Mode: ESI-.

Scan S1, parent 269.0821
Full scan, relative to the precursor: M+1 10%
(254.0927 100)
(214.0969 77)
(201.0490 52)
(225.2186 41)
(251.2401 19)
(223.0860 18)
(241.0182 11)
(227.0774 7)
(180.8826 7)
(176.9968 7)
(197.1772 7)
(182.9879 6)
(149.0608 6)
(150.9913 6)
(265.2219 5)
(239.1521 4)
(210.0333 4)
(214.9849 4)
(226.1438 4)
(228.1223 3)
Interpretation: Best ion formula, uncertain: C16H13O4-. A better scan would help confirm this. Much of the strong signal is not assigned to this ion. It comes off at 5243 s. Energy setting: 35.

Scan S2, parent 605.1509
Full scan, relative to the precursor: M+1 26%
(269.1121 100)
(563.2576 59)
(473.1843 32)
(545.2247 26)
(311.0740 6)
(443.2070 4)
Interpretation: Best ion formula, uncertain: C28H29O15-. A better scan would help confirm this. Much of the strong signal is not assigned to this ion. It comes off at 5249 s. Energy setting: 35.

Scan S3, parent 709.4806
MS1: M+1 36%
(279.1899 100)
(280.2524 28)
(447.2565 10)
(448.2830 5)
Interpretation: Best ion formula, uncertain: C40H70O8P-. A better scan would help confirm this. It comes off at 5266 s. Energy setting: 35.

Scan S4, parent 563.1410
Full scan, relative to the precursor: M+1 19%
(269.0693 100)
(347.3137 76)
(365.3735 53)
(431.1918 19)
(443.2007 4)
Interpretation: Best ion formula, uncertain: C26H27O14-. A better scan would help confirm this. Much of the strong signal is not assigned to this ion. It comes off at 5278 s. Energy setting: 35.

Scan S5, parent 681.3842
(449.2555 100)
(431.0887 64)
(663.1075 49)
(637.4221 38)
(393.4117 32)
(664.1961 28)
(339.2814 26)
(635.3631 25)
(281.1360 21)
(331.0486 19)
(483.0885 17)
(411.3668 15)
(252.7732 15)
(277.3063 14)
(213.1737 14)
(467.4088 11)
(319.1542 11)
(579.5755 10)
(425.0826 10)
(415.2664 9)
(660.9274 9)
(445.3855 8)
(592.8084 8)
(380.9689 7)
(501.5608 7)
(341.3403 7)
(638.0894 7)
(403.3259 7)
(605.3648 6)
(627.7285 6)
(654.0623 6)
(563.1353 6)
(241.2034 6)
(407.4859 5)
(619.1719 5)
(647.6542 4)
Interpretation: Best ion formula, uncertain: C36H57O12-. Much of the strong signal is not assigned to this ion. The spectrum may be mixed. It comes off at 5280 s. Energy setting: 35.

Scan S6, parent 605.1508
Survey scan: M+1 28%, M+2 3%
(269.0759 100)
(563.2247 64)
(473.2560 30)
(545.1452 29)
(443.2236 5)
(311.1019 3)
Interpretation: Best ion formula, uncertain: C28H29O15-. A better scan would help confirm this. Much of the strong signal is not assigned to this ion. It comes off at 5284 s. Energy setting: 35.

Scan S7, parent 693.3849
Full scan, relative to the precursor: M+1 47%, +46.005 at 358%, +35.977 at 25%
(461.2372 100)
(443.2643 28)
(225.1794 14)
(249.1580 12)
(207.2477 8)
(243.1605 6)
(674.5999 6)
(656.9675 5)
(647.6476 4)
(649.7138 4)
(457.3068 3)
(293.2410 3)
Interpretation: Main product ions: 461.2372 C22H37O10-, 443.2643 C23H39O8-, 243.1605 C13H23O4-. Best ion formula, uncertain: C37H57O12-. Estimated probability 0.57. It comes off at 5294 s. Energy setting: 35.

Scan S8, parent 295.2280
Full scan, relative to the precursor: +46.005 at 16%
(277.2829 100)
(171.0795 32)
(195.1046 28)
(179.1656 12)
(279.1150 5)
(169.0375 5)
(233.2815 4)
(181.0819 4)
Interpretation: Best ion formula, uncertain: C18H31O3-. A better scan would help confirm this. Much of the strong signal is not assigned to this ion. It comes off at 5303 s. Energy setting: 35.

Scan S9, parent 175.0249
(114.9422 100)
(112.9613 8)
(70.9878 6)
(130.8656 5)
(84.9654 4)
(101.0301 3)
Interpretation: Reads as inorganic or metal-containing ion. A better scan would help confirm this. Estimated probability 0.78. It comes off at 5308 s. Energy setting: 35.

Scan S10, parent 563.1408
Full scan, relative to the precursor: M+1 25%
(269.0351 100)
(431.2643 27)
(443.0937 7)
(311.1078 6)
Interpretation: Best ion formula, uncertain: C26H27O14-. A better scan would help confirm this. Much of the strong signal is not assigned to this ion. It comes off at 5311 s. Energy setting: 35.

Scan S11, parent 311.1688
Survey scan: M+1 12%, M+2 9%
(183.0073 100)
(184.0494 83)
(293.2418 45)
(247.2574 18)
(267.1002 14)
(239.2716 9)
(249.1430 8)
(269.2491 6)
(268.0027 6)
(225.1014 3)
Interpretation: Best ion formula, uncertain: C17H27O3S-. A better scan would help confirm this. Much of the strong signal is not assigned to this ion. It comes off at 5315 s. Energy setting: 35.

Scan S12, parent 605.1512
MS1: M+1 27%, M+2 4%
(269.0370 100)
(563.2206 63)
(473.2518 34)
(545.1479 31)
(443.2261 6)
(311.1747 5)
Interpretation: Best ion formula, uncertain: C28H29O15-. A better scan would help confirm this. It comes off at 5320 s. Energy setting: 35.

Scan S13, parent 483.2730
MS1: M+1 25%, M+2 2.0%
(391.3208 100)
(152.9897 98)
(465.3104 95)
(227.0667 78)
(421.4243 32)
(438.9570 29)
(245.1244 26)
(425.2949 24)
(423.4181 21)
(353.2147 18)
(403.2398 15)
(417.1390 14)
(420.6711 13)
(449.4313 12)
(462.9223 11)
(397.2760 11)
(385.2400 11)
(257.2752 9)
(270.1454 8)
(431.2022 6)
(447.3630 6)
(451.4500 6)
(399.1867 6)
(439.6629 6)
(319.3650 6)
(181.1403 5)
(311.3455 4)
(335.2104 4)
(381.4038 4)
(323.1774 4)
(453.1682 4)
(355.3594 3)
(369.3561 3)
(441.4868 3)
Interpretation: Best ion formula, uncertain: C22H44O9P-. A better scan would help confirm this. Much of the strong signal is not assigned to this ion. It comes off at 5333 s. Energy setting: 35.

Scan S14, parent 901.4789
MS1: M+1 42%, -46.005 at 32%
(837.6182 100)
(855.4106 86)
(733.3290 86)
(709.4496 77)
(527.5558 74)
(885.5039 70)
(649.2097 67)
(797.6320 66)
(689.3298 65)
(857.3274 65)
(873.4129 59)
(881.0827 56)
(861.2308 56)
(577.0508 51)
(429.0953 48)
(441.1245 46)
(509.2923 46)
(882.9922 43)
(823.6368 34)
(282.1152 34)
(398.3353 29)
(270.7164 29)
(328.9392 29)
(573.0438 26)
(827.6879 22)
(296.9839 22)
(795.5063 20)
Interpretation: Best ion formula, uncertain: C45H73O18-. A better scan would help confirm this. Much of the strong signal is not assigned to this ion. It comes off at 5346 s. Energy setting: 35.

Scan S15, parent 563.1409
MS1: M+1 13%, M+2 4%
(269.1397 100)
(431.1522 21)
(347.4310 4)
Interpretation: Best ion formula, uncertain: C26H27O14-. A better scan would help confirm this. Estimated probability 0.70. It comes off at 5348 s. Energy setting: 35.
Chance of each structure for C26H28O14 [M-H]-: 15% Apiin, O=c1cc(-c2ccc(O)cc2)oc2cc(OC3OC(CO)C(O)C(O)C3OC3OCC(O)(CO)C3O)cc(O)c12; 85% other

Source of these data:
Listed for the study as a whole: Petroselinum crispum, blank sample
Acquired on: LTQ-FT (Thermo Fisher Scientific)
This injection: treatment: greenhouse grown, 15N labeled; tissue: shoot; cultivar: Paramount; organism: Petroselinum crispum
Study: LC-MS analysis of parsley
